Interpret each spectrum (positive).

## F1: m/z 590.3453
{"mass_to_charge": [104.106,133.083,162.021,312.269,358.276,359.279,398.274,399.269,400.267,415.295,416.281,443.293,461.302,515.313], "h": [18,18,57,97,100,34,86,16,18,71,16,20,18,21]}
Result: Losses from the precursor: C2H5NO2 to 515.313, C5H7NO3 to 461.302. Fragments with one fitting formula: 104.106 C5H14NO+. Often a marker: 104.106 (choline); isomers are possible. Elutes at 6.5 min.

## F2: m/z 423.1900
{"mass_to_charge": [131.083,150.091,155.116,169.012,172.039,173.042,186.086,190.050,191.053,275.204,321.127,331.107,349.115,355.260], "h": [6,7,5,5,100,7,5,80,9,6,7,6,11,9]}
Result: Tentative composition C24H27N2O5+. Elutes at 5.1 min.

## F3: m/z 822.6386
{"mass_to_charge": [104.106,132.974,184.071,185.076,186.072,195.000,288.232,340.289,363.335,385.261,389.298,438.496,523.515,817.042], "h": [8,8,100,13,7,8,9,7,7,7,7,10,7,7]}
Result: Composition C48H89NO7P+; not identified further. Elutes at 10.6 min.

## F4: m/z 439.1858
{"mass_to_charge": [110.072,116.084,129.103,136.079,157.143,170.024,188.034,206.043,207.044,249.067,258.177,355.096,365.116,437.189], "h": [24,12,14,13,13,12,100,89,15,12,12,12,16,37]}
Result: Fragments with one fitting formula: 129.103 C6H13N2O+. Elutes at 5.2 min.

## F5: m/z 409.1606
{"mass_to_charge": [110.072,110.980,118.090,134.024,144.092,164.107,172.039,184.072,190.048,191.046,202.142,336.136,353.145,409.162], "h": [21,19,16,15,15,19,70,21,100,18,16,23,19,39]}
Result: Fragments with one fitting formula: 164.107 C10H14NO+. Elutes at 5.2 min.

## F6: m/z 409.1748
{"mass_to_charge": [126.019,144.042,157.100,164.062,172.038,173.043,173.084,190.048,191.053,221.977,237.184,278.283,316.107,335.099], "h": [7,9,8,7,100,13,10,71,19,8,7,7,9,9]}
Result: Fragments with one fitting formula: 126.019 C5H4NO3+. Elutes at 4.9 min.

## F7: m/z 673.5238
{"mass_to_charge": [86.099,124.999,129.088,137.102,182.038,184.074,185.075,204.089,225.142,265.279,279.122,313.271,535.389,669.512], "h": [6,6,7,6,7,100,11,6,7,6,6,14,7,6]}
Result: Tentative composition C37H74N2O6P+. A better scan would help confirm this. Elutes at 8.5 min.

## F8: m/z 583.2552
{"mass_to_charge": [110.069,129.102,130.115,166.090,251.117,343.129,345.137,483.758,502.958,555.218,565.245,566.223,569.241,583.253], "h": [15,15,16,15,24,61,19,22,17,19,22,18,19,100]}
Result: Losses from the precursor: H2O to 565.245. Elutes at 5.3 min.

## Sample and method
Study organism: Pseudomonas aeruginosa group
Instrument: maXis
Material: sputum (uncultured)
Health: cystic fibrosis
Title: WinCF pH Experiments
